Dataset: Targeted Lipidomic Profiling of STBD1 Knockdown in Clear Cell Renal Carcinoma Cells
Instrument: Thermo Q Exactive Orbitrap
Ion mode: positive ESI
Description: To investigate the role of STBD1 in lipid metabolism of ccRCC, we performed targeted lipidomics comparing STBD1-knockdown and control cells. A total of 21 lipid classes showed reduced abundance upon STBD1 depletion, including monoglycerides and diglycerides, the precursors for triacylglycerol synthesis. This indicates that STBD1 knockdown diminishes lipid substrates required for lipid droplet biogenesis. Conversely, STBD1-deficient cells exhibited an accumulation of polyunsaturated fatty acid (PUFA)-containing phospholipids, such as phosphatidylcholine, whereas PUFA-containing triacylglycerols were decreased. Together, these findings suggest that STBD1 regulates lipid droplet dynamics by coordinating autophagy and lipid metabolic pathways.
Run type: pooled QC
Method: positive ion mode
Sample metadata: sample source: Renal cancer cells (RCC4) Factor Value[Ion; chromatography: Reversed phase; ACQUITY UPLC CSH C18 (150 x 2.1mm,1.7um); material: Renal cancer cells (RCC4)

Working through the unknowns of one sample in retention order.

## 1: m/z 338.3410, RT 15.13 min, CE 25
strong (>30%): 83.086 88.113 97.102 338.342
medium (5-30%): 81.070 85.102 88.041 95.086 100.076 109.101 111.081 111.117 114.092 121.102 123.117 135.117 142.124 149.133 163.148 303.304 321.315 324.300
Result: Ion C22H44NO+, likely [M+H]+ of C22H43NO; structure open. Likely class: Fatty Acyls.
Peak assignments: 81.070: C6H9+; 83.086: C6H11+; 85.102: C6H13+; 88.113: C5H14N+; 95.086: C7H11+; 97.102: C7H13+; 100.076: C5H10NO+; 109.101: C8H13+; 111.081: C7H11O+; 111.117: C8H15+; 114.092: C6H12NO+; 121.102: C9H13+; 123.117: C9H15+; 135.117: C10H15+; 142.124: C8H16NO+ loss of C14H28; 149.133: C11H17+ loss of C11H27NO; 163.148: C12H19+ loss of C10H25NO; 338.342: precursor

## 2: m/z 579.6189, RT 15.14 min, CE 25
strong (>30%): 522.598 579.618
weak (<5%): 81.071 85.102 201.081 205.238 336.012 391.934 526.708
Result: Tentatively 2-amino-N,N-dioctadecylacetamide, CCCCCCCCCCCCCCCCCCN(CCCCCCCCCCCCCCCCCC)C(=O)CN or a related isomer (C38H78N2O, [M+H]+).
Peak assignments: 81.071: C6H9+; 85.102: C6H13+; 522.598: C36H76N+ loss of C2H3NO; 579.618: precursor
Structure candidates for C38H78N2O [M+H]+, most likely first: 2-amino-N,N-dioctadecylacetamide, CCCCCCCCCCCCCCCCCCN(CCCCCCCCCCCCCCCCCC)C(=O)CN: 0.63; other: 0.37

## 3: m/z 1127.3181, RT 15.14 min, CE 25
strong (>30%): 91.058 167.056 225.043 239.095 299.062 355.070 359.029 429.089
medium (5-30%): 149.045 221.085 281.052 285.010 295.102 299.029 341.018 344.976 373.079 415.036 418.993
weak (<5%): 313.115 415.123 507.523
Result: Likely siloxane background ion.

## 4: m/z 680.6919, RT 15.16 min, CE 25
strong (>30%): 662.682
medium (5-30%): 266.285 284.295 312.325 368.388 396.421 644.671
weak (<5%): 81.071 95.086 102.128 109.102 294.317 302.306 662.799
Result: Probably Cer 44:0;O2, C44H89NO3, as [M+H]+.

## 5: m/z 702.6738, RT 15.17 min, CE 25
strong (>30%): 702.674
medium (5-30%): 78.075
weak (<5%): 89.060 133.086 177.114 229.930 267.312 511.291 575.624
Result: The ion is C44H89NNaO3+. Another ion of the same compound would help confirm this.

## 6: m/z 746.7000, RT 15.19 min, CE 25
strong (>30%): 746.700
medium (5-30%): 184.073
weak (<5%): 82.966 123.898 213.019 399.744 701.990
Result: Ranked ion formulas (unconfirmed): C46H93NNaO4+, score 0.09.

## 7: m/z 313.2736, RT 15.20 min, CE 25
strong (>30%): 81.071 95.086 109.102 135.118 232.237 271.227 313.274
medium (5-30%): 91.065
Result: Ion C19H37O3+, likely [M+H]+ of C19H36O3; structure open.
Peak assignments: 81.071: C6H9+; 95.086: C7H11+; 109.102: C8H13+; 135.118: C10H15+ loss of C9H22O3; 313.274: precursor

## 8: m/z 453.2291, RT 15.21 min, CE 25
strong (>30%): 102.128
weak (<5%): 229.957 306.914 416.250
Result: By mass alone: 102.128 C6H16N+.
